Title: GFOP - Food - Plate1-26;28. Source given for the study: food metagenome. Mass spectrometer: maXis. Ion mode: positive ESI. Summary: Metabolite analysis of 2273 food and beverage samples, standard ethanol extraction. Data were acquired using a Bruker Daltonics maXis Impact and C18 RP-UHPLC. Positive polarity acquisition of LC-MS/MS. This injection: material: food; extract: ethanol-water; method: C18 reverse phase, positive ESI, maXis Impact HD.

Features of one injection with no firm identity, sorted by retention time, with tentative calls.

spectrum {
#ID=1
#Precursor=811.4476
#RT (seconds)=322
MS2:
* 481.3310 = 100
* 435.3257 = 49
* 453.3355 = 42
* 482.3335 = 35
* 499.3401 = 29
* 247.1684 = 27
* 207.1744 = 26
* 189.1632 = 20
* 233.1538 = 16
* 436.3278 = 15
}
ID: Tentatively Esculentoside C, COC(=O)C1(C)CCC2(C(=O)O)CCC3(C)C(=CCC4C5(C)CCC(OC6OCC(OC7OC(CO)C(O)C(O)C7O)C(O)C6O)C(C)(CO)C5CCC43C)C2C1 or a related isomer (C42H66O15, [M+H]+). Likely class: Prenol lipids.
Peak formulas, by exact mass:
- m/z 189.1632 C14H21+
- m/z 207.1744 C14H23O+
- m/z 233.1538 C15H21O2+
- m/z 247.1684 C16H23O2+
- m/z 435.3257 C30H43O2+
- m/z 453.3355 C30H45O3+
- m/z 481.3310 C31H45O4+
- m/z 499.3401 C31H47O5+
Chance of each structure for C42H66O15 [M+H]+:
- Esculentoside C, COC(=O)C1(C)CCC2(C(=O)O)CCC3(C)C(=CCC4C5(C)CCC(OC6OCC(OC7OC(CO)C(O)C(O)C7O)C(O)C6O)C(C)(CO)C5CCC43C)C2C1, p=0.13
- COC(=O)C1(C)CCC2(C(=O)OC3OC(CO)C(O)C(O)C3O)CCC3(C)C(=CCC4C5(C)CCC(OC6OCC(O)C(O)C6O)C(C)(CO)C5CCC43C)C2C1, p=0.13
- COC(=O)C1(C)CCC2(C(=O)O)CCC3(C)C(=CCC4C5(C)CCC(OC6OCC(O)C(O)C6OC6OC(CO)C(O)C(O)C6O)C(C)(CO)C5CCC43C)C2C1, p=0.07
- none of these, p=0.67

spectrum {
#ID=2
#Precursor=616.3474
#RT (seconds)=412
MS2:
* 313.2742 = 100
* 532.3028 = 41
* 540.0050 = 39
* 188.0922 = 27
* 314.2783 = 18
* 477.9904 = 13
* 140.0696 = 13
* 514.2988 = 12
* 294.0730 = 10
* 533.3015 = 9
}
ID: Ion C27H55NO12P+, likely [M+H]+ of C27H54NO12P; structure open. Likely class: Glycerophospholipids. A better scan would help confirm this.
Peak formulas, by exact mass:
- m/z 140.0696 C7H10NO2+
- m/z 188.0922 C8H14NO4+
- m/z 294.0730 C10H17NO7P+
- m/z 313.2742 C19H37O3+
- m/z 514.2988 C26H44NO9+
- m/z 532.3028 C26H47NO8P+ (loss of CH8O4)
Chance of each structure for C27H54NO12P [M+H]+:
- CCCCCCCCCCCCCCCC(=O)OCC(O)COP(=O)(O)OCCNCC1(O)OCC(O)C(O)C1O, p=0.18
- CCCCCCCCCCCCCCCC(=O)OC(CO)COP(=O)(O)OCCNCC1(O)OCC(O)C(O)C1O, p=0.08
- none of these, p=0.74

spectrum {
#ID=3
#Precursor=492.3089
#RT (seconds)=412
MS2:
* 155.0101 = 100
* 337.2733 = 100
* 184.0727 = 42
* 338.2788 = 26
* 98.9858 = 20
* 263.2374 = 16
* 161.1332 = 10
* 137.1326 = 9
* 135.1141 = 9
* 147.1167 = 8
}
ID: Ion C24H47NO7P+, likely [M+H]+ of C24H46NO7P; structure open. Likely class: Glycerophospholipids.
Peak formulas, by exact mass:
- m/z 137.1326 C10H17+
- m/z 147.1167 C11H15+
- m/z 155.0101 C3H8O5P+
- m/z 161.1332 C12H17+
- m/z 184.0727 C5H15NO4P+
- m/z 263.2374 C18H31O+
- m/z 337.2733 C21H37O3+
Chance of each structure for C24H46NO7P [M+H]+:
- CCCCCC=CCC=CCCCCCCCC(=O)OCC(O)COP(=O)(O)OCCNC (in silico), p=0.20
- none of these, p=0.80

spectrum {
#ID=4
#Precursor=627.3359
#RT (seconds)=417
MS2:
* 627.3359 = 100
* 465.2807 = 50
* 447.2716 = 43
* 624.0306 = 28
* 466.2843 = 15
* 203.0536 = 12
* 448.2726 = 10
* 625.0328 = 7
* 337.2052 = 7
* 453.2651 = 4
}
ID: Ion C30H52NaO12+, likely [M+Na]+ of C30H52O12; structure open.
Peak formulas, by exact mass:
- m/z 447.2716 C24H40NaO6+
- m/z 465.2807 C24H42NaO7+
- m/z 627.3359 C30H52NaO12+ precursor
Chance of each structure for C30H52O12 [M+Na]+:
- CCCCCC=CCC=CCCCCCCCC(=O)OCC1(OC2OC(CO)C(O)C(O)C2O)OC(CO)C(O)C1O, p=0.17
- CCCCCC=CCC=CCCCCCCCC(=O)OC1C(O)C(CO)OC1(CO)OC1OC(CO)C(O)C(O)C1O, p=0.09
- CCCCCC=CCC=CCCCCCCCC(=O)OCC1OC(OC2(CO)OC(CO)C(O)C2O)C(O)C(O)C1O, p=0.09
- CCCCCC=CCC=CCCCCCCCC(=O)C1(O)C(O)C(CO)OC(OC2(CO)OC(CO)C(O)C2O)C1O, p=0.04
- none of these, p=0.61

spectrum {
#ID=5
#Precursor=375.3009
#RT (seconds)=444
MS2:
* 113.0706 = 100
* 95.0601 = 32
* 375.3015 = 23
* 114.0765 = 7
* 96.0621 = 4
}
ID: Ranked ion formulas (unconfirmed): C23H39N2O2+ 0.67. If right, neutral C23H38N2O2, [M+H]+. If C23H39N2O2+: fragment formulas: 113.0706 C5H9N2O+, 95.0601 C5H7N2+. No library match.

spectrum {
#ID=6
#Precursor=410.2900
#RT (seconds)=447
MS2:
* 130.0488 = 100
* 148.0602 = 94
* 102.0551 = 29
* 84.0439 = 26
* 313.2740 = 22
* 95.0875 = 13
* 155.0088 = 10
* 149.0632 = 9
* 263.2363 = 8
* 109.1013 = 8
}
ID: Ion C23H40NO5+, likely [M+H]+ of C23H39NO5; structure open.
Peak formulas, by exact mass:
- m/z 84.0439 C4H6NO+
- m/z 102.0551 C4H8NO2+
- m/z 109.1013 C8H13+
- m/z 130.0488 C5H8NO3+
- m/z 148.0602 C5H10NO4+
- m/z 263.2363 C18H31O+
- m/z 313.2740 C19H37O3+ (loss of C4H3NO2)

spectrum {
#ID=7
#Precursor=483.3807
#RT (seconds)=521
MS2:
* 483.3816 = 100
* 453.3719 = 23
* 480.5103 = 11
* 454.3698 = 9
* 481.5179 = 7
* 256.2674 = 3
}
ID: Ion C30H52NaO3+, likely [M+Na]+ of C30H52O3; structure open.

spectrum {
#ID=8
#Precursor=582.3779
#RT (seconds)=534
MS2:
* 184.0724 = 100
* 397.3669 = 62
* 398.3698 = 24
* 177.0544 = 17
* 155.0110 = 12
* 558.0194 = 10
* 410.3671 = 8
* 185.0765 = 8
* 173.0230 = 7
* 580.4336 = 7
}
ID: A weak lead: LPS 22:0, C28H56NO9P, [M+H]+.
Peak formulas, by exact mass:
- m/z 155.0110 C3H8O5P+
- m/z 177.0544 C10H9O3+
- m/z 184.0724 C5H15NO4P+
- m/z 397.3669 C25H49O3+

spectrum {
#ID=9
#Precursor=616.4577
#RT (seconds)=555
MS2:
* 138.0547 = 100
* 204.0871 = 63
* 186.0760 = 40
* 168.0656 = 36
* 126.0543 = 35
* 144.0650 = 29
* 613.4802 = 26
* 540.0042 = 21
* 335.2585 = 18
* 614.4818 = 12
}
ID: Ion C37H62NO6+, likely [M+H]+ of C37H61NO6; structure open.
Peak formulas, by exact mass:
- m/z 126.0543 C6H8NO2+
- m/z 138.0547 C7H8NO2+
- m/z 144.0650 C6H10NO3+
- m/z 168.0656 C8H10NO3+
- m/z 186.0760 C8H12NO4+
- m/z 204.0871 C8H14NO5+
- m/z 335.2585 C21H35O3+

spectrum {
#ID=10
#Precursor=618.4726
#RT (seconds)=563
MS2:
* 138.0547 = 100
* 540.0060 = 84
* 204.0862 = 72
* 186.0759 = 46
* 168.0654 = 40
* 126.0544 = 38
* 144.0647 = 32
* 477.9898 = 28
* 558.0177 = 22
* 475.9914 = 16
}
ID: Ion C37H64NO6+, likely [M+H]+ of C37H63NO6; structure open. Likely class: Steroids and steroid derivatives.
Peak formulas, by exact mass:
- m/z 126.0544 C6H8NO2+
- m/z 138.0547 C7H8NO2+
- m/z 144.0647 C6H10NO3+
- m/z 168.0654 C8H10NO3+
- m/z 186.0759 C8H12NO4+
- m/z 204.0862 C8H14NO5+

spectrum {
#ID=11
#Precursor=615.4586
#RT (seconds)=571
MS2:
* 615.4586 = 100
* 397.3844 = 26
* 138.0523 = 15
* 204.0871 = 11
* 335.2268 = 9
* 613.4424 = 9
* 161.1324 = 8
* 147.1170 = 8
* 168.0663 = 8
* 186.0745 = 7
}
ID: By mass alone: 161.1324 C12H17+, 147.1170 C11H15+. No formula scored well. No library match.

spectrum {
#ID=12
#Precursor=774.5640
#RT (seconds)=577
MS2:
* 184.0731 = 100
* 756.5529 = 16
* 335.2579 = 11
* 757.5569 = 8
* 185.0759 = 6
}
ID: Ion C42H81NO9P+, likely [M+H]+ of C42H80NO9P; structure open.
Peak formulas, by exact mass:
- m/z 184.0731 C5H15NO4P+
- m/z 335.2579 C21H35O3+
- m/z 756.5529 C42H79NO8P+ (loss of H2O)

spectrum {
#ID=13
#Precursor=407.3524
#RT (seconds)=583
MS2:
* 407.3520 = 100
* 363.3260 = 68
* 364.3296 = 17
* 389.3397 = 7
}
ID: Ranked ion formulas (unconfirmed): C26H47O3+ 0.92. If right, neutral C26H46O3, [M+H]+. If C26H47O3+: main product ions: 389.3397 C26H45O2+, 363.3260 C24H43O2+. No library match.

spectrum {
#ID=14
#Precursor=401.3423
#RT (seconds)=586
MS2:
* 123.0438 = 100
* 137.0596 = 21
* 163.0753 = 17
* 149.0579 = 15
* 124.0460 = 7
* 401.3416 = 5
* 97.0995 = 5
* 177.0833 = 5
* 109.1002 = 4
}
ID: Best ion formula, uncertain: C27H45O2+.
Peak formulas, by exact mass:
- m/z 109.1002 C8H13+
- m/z 123.0438 C7H7O2+
- m/z 137.0596 C8H9O2+
- m/z 163.0753 C10H11O2+
- m/z 401.3416 C27H45O2+ precursor

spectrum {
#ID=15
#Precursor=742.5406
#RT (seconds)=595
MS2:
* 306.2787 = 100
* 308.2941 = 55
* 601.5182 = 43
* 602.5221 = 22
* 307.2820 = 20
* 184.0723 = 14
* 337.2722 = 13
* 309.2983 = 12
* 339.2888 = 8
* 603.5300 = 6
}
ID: Best ion formula, uncertain: C41H77NO8P+. Likely class: Glycerophospholipids.
Peak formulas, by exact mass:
- m/z 184.0723 C5H15NO4P+
- m/z 306.2787 C20H36NO+
- m/z 308.2941 C20H38NO+
- m/z 337.2722 C21H37O3+
- m/z 339.2888 C21H39O3+
- m/z 601.5182 C39H69O4+
